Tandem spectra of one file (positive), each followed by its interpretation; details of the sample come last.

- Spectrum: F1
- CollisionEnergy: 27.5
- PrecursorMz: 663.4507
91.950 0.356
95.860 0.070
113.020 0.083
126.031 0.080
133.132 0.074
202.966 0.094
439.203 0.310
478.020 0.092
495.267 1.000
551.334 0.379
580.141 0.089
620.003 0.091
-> [M+H]+ of C42H63O4P, probably Tris(2,4-di-tert-butylphenyl)phosphate, CC(C)(C)c1ccc(OP(=O)(Oc2ccc(C(C)(C)C)cc2C(C)(C)C)Oc2ccc(C(C)(C)C)cc2C(C)(C)C)c(C(C)(C)C)c1. This scan alone may not settle the call. Confidence 0.73. RT = 20.1 min.
Peak assignments: 551.334 = C34H48O4P+ (loss of C8H16) | 495.267 = C30H40O4P+ (loss of C12H24) | 439.203 = C26H32O4P+
Possible structures for C42H63O4P [M+H]+ (probability): Tris(2,4-di-tert-butylphenyl)phosphate, CC(C)(C)c1ccc(OP(=O)(Oc2ccc(C(C)(C)C)cc2C(C)(C)C)Oc2ccc(C(C)(C)C)cc2C(C)(C)C)c(C(C)(C)C)c1, p=73% | tris(3,5-ditert-butylphenyl) phosphate, CC(C)(C)c1cc(OP(=O)(Oc2cc(C(C)(C)C)cc(C(C)(C)C)c2)Oc2cc(C(C)(C)C)cc(C(C)(C)C)c2)cc(C(C)(C)C)c1, p=4% | other, p=23%

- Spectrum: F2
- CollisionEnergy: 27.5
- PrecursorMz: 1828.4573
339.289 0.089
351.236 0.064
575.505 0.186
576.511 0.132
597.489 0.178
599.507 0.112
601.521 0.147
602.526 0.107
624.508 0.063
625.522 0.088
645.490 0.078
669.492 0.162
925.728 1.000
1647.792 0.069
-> Ion formula probably C118H196NaO12+. Another ion of the same compound would help confirm this. Much of the strong signal is not assigned to this ion. RT = 20.1 min

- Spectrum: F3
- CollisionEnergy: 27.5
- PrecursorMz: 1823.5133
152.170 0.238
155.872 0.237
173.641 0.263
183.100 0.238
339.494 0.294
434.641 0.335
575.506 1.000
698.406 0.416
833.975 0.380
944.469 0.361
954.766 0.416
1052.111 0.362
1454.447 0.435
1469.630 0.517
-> Ion formula probably C118H200NO12+. Another ion of the same compound would help confirm this. Much of the strong signal is not assigned to this ion. RT = 20.1 min

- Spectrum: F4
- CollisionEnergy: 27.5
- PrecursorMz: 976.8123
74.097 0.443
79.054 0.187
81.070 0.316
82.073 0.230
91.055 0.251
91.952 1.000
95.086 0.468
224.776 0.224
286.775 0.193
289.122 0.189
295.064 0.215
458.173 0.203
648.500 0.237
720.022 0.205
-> Fragments with one fitting formula: 95.086 C7H11+, 91.055 C7H7+, 81.070 C6H9+, 79.054 C6H7+, 74.097 C4H12N+. RT = 20.1 min

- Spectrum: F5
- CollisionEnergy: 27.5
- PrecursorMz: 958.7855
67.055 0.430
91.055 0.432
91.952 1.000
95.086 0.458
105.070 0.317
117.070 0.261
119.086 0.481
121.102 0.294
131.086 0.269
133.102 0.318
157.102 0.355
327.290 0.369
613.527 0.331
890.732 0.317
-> Ion formula probably C62H104NO6+. Confidence 0.71. RT = 20.1 min.
Peak assignments: 890.732 = C57H96NO6+ (loss of C5H8) | 327.290 = C20H39O3+ | 157.102 = C12H13+ | 133.102 = C10H13+ | 131.086 = C10H11+ | 121.102 = C9H13+ | 119.086 = C9H11+ | 117.070 = C9H9+ | 105.070 = C8H9+ | 95.086 = C7H11+ | 91.055 = C7H7+ | 67.055 = C5H7+

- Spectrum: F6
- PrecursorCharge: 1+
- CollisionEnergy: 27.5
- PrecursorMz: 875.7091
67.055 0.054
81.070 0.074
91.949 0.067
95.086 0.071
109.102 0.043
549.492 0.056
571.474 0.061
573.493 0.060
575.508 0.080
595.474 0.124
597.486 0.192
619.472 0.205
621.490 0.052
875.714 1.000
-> Ion formula probably C55H96NaO6+. RT = 20.1 min.
Peak assignments: 875.714 = precursor | 619.472 = C39H64NaO4+ | 575.508 = C37H67O4+ | 573.493 = C37H65O4+ | 109.102 = C8H13+ | 95.086 = C7H11+ | 81.070 = C6H9+ | 67.055 = C5H7+

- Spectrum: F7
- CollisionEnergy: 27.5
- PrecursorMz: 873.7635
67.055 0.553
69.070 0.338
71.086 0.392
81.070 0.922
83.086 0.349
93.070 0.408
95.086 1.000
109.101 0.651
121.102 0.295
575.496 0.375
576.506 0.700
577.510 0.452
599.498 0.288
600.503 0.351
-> Ion formula probably C54H101N2O6+. Another ion of the same compound would help confirm this. Confidence 0.74. RT = 20.1 min.
Peak assignments: 600.503 = C38H66NO4+ | 599.498 = C34H67N2O6+ | 121.102 = C9H13+ | 109.101 = C8H13+ | 95.086 = C7H11+ | 93.070 = C7H9+ | 83.086 = C6H11+ | 81.070 = C6H9+ | 71.086 = C5H11+ | 69.070 = C5H9+ | 67.055 = C5H7+

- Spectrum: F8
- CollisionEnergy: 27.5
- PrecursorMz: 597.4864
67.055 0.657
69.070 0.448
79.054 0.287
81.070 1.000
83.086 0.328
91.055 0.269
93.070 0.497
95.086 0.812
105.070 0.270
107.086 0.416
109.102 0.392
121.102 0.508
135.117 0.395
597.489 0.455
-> Ion formula probably C39H65O4+. RT = 20.1 min.
Peak assignments: 597.489 = precursor | 135.117 = C10H15+ | 121.102 = C9H13+ | 109.102 = C8H13+ | 107.086 = C8H11+ | 105.070 = C8H9+ | 95.086 = C7H11+ | 93.070 = C7H9+ | 91.055 = C7H7+ | 83.086 = C6H11+ | 81.070 = C6H9+ | 79.054 = C6H7+ | 69.070 = C5H9+ | 67.055 = C5H7+

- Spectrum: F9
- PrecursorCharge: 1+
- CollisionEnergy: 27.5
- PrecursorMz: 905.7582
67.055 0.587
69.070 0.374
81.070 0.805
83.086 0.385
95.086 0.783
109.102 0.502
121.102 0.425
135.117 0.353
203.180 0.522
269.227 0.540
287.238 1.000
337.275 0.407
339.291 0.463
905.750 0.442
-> Ion formula probably C59H101O6+. RT = 20.1 min.
Peak assignments: 339.291 = C21H39O3+ | 337.275 = C21H37O3+ | 287.238 = C20H31O+ | 269.227 = C20H29+ | 203.180 = C15H23+ | 135.117 = C10H15+ | 121.102 = C9H13+ | 109.102 = C8H13+ | 95.086 = C7H11+ | 83.086 = C6H11+ | 81.070 = C6H9+ | 69.070 = C5H9+ | 67.055 = C5H7+

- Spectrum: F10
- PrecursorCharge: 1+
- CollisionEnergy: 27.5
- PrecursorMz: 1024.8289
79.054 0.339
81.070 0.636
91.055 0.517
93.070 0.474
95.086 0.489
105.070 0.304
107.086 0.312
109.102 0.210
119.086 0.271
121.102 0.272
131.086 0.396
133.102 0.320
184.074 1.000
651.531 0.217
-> Fragments with one fitting formula: 133.102 C10H13+, 131.086 C10H11+, 121.102 C9H13+, 119.086 C9H11+, 109.102 C8H13+, 107.086 C8H11+, 105.070 C8H9+, 95.086 C7H11+, 93.070 C7H9+, 91.055 C7H7+, 81.070 C6H9+, 79.054 C6H7+. RT = 20.1 min

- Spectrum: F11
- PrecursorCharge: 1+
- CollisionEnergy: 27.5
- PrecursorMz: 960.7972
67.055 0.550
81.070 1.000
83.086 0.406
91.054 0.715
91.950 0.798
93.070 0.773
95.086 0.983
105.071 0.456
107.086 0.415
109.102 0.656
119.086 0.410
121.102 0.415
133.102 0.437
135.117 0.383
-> Ion formula probably C62H104NO6+. The selected precursor is its M+2 isotope peak. Confidence 0.76. RT = 20.1 min

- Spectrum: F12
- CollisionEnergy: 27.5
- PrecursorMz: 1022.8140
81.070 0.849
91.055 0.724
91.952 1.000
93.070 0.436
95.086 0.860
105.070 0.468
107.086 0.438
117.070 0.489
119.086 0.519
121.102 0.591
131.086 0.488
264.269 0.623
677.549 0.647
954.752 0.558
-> Ion formula probably C67H108NO6+. This scan alone may not settle the call. Confidence 0.70. RT = 20.1 min.
Peak assignments: 954.752 = C62H100NO6+ (loss of C5H8) | 677.549 = C45H73O4+ | 264.269 = C18H34N+ | 131.086 = C10H11+ | 121.102 = C9H13+ | 119.086 = C9H11+ | 117.070 = C9H9+ | 107.086 = C8H11+ | 105.070 = C8H9+ | 95.086 = C7H11+ | 93.070 = C7H9+ | 91.055 = C7H7+ | 81.070 = C6H9+

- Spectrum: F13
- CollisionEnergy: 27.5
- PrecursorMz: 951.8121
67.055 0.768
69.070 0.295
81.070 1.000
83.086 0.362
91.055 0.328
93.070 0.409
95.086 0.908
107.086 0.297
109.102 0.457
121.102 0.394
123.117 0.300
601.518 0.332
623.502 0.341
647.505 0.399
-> Ion formula probably C60H107N2O6+. Another ion of the same compound would help confirm this. Confidence 0.81. RT = 20.2 min.
Peak assignments: 647.505 = C38H67N2O6+ | 123.117 = C9H15+ | 121.102 = C9H13+ | 109.102 = C8H13+ | 107.086 = C8H11+ | 95.086 = C7H11+ | 93.070 = C7H9+ | 91.055 = C7H7+ | 83.086 = C6H11+ | 81.070 = C6H9+ | 69.070 = C5H9+ | 67.055 = C5H7+

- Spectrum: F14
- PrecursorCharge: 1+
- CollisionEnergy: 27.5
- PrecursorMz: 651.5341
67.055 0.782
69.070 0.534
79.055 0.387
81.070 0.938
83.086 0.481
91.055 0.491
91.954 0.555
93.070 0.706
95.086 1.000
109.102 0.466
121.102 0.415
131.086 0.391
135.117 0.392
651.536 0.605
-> Ion formula probably C43H71O4+. RT = 20.2 min.
Peak assignments: 651.536 = precursor | 135.117 = C10H15+ | 131.086 = C10H11+ | 121.102 = C9H13+ | 109.102 = C8H13+ | 95.086 = C7H11+ | 93.070 = C7H9+ | 91.055 = C7H7+ | 83.086 = C6H11+ | 81.070 = C6H9+ | 79.055 = C6H7+ | 69.070 = C5H9+ | 67.055 = C5H7+

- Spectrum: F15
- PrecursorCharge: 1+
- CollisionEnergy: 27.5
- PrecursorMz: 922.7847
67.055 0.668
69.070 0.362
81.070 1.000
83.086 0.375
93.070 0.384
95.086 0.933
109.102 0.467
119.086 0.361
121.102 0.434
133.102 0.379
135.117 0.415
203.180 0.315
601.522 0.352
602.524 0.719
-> Ion formula probably C59H104NO6+. Confidence 0.78. RT = 20.2 min.
Peak assignments: 601.522 = C39H69O4+ | 203.180 = C15H23+ | 135.117 = C10H15+ | 133.102 = C10H13+ | 121.102 = C9H13+ | 119.086 = C9H11+ | 109.102 = C8H13+ | 95.086 = C7H11+ | 93.070 = C7H9+ | 83.086 = C6H11+ | 81.070 = C6H9+ | 69.070 = C5H9+ | 67.055 = C5H7+

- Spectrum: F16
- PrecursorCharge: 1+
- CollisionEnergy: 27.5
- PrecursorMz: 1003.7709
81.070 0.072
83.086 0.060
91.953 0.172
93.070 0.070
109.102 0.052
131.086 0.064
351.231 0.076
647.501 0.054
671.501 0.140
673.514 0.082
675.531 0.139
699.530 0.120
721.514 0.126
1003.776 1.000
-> Composition C65H104NaO6+; not identified further. Class: Glycerolipids. Another ion of the same compound would help confirm this. Confidence 0.97. RT = 20.2 min.
Peak assignments: 1003.776 = precursor | 721.514 = C47H70NaO4+ | 699.530 = C45H72NaO4+ | 675.531 = C43H72NaO4+ | 673.514 = C43H70NaO4+ | 131.086 = C10H11+ | 109.102 = C8H13+ | 93.070 = C7H9+ | 83.086 = C6H11+ | 81.070 = C6H9+

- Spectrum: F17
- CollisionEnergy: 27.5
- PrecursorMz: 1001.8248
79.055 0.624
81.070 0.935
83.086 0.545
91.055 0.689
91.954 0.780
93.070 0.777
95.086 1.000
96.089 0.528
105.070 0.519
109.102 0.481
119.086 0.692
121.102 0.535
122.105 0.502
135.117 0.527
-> Ion formula probably C64H109N2O6+. Another ion of the same compound would help confirm this. Confidence 0.60. RT = 20.2 min.
Peak assignments: 135.117 = C10H15+ | 121.102 = C9H13+ | 119.086 = C9H11+ | 109.102 = C8H13+ | 105.070 = C8H9+ | 95.086 = C7H11+ | 93.070 = C7H9+ | 91.055 = C7H7+ | 83.086 = C6H11+ | 81.070 = C6H9+ | 79.055 = C6H7+

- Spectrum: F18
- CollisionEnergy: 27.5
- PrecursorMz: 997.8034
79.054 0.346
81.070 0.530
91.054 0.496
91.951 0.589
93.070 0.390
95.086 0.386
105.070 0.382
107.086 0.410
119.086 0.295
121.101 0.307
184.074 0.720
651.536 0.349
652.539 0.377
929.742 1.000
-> Losses from the precursor: C5H8 to 929.742. Fragments with one fitting formula: 121.101 C9H13+, 119.086 C9H11+, 107.086 C8H11+, 105.070 C8H9+, 95.086 C7H11+, 93.070 C7H9+, 91.054 C7H7+, 81.070 C6H9+, 79.054 C6H7+. RT = 20.2 min

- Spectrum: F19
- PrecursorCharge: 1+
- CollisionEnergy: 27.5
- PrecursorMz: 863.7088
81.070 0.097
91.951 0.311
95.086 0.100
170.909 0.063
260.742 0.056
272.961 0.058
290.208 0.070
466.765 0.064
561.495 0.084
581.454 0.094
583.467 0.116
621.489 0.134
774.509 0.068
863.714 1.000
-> Composition C54H96NaO6+; not identified further. This scan alone may not settle the call. RT = 20.2 min

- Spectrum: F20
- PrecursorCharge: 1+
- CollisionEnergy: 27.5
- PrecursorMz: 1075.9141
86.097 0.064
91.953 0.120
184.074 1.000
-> Tentatively CCCCCC=CCC=CCCCCCCCCCCCC(=O)NC(COP(=O)([O-])OCC[N+](C)(C)C)C(C=CCCCCCCCCCCCCC)OC(=O)CCCCCCCCCC=CCCCCCCCC or a related isomer (C65H123N2O7P, [M+H]+). Confidence 0.51. RT = 20.2 min.
Peak assignments: 184.074 = C5H15NO4P+ | 86.097 = C5H12N+

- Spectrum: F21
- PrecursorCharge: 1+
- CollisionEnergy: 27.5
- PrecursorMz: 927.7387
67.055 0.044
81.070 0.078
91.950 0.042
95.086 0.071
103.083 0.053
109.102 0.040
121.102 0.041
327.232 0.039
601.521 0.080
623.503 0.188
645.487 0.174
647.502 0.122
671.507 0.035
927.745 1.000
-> Ion formula probably C59H100NaO6+. RT = 20.3 min.
Peak assignments: 927.745 = precursor | 671.507 = C43H68NaO4+ | 121.102 = C9H13+ | 109.102 = C8H13+ | 95.086 = C7H11+ | 81.070 = C6H9+ | 67.055 = C5H7+

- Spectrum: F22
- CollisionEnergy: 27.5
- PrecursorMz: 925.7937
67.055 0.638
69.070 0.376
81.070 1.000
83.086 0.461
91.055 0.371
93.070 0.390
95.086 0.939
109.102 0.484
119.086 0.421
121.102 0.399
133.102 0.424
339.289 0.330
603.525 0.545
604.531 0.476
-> Ion formula probably C58H105N2O6+. Another ion of the same compound would help confirm this. Confidence 0.87. RT = 20.3 min.
Peak assignments: 604.531 = C38H70NO4+ | 339.289 = C21H39O3+ | 133.102 = C10H13+ | 121.102 = C9H13+ | 119.086 = C9H11+ | 109.102 = C8H13+ | 95.086 = C7H11+ | 93.070 = C7H9+ | 91.055 = C7H7+ | 83.086 = C6H11+ | 81.070 = C6H9+ | 69.070 = C5H9+ | 67.055 = C5H7+

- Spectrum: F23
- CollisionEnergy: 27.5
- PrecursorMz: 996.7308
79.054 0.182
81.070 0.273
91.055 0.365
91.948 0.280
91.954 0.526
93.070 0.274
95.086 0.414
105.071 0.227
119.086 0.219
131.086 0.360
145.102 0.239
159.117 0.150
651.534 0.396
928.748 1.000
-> Fragments with one fitting formula: 145.102 C11H13+, 131.086 C10H11+, 119.086 C9H11+, 105.071 C8H9+, 95.086 C7H11+, 93.070 C7H9+, 91.055 C7H7+, 81.070 C6H9+, 79.054 C6H7+. The spectrum may be mixed. RT = 20.3 min

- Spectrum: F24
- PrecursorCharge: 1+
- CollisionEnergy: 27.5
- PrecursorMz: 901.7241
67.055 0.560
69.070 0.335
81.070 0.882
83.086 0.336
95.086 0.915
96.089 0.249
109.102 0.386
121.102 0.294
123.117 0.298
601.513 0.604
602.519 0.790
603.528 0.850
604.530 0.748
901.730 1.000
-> Ion formula probably C57H98NaO6+. The spectrum may be mixed. RT = 20.3 min.
Peak assignments: 901.730 = precursor | 123.117 = C9H15+ | 121.102 = C9H13+ | 109.102 = C8H13+ | 95.086 = C7H11+ | 83.086 = C6H11+ | 81.070 = C6H9+ | 69.070 = C5H9+ | 67.055 = C5H7+

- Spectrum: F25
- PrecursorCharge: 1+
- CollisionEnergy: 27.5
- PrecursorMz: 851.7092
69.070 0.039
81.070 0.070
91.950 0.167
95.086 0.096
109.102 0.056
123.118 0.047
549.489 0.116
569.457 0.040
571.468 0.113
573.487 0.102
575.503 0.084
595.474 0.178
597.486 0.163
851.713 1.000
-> C53H96NaO6+; most likely C53H96O6 as [M+Na]+. No structure assigned. Class: Glycerolipids. Confidence 0.84. RT = 20.3 min.
Peak assignments: 851.713 = precursor | 595.474 = C37H64NaO4+ | 571.468 = C35H64NaO4+ | 123.118 = C9H15+ | 109.102 = C8H13+ | 95.086 = C7H11+ | 81.070 = C6H9+ | 69.070 = C5H9+

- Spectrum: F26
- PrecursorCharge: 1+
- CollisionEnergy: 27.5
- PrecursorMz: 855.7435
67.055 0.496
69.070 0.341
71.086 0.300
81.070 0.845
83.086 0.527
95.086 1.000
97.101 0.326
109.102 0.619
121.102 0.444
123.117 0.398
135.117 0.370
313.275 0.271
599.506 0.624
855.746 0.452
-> Ion formula probably C55H99O6+. RT = 20.3 min.
Peak assignments: 855.746 = precursor | 599.506 = C39H67O4+ | 313.275 = C19H37O3+ | 135.117 = C10H15+ | 123.117 = C9H15+ | 121.102 = C9H13+ | 109.102 = C8H13+ | 97.101 = C7H13+ | 95.086 = C7H11+ | 83.086 = C6H11+ | 81.070 = C6H9+ | 71.086 = C5H11+ | 69.070 = C5H9+ | 67.055 = C5H7+

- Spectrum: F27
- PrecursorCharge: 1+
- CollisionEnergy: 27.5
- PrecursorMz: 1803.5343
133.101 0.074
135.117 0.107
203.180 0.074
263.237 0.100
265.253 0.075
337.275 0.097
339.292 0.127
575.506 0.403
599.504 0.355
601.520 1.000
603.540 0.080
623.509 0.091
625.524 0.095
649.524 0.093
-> Ion formula probably C116H204NO12+. Another ion of the same compound would help confirm this. Much of the strong signal is not assigned to this ion. RT = 20.3 min

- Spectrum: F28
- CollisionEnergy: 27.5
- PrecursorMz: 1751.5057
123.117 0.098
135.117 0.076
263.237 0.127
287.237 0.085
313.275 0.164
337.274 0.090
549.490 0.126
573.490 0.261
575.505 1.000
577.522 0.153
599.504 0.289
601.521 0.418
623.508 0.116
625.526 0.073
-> Composition C112H200NO12+; not identified further. Another ion of the same compound would help confirm this. Much of the strong signal is not assigned to this ion. RT = 20.3 min

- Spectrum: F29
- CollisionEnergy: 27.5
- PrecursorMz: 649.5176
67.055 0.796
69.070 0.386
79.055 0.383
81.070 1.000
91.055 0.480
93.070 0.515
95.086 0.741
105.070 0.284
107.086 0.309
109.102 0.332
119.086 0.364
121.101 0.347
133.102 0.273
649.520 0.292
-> C43H69O4+; most likely C43H70O5 as [M+H-H2O]+. No structure assigned. Class: Glycerolipids. Confidence 0.87. RT = 20.4 min.
Peak assignments: 649.520 = precursor | 133.102 = C10H13+ | 121.101 = C9H13+ | 119.086 = C9H11+ | 109.102 = C8H13+ | 107.086 = C8H11+ | 105.070 = C8H9+ | 95.086 = C7H11+ | 93.070 = C7H9+ | 91.055 = C7H7+ | 81.070 = C6H9+ | 79.055 = C6H7+ | 69.070 = C5H9+ | 67.055 = C5H7+

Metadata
Organism or sample type: Mus musculus
Acquired on: Thermo Q Exactive Orbitrap
Run details: treatment: dimethyl fumarate; material: blood plasma; medium: control diet; sample source: Plasma; diet: ctrl; chromatography: Reversed phase; Thermo Acclaim C30 (150 x 2.1mm,3um)
Data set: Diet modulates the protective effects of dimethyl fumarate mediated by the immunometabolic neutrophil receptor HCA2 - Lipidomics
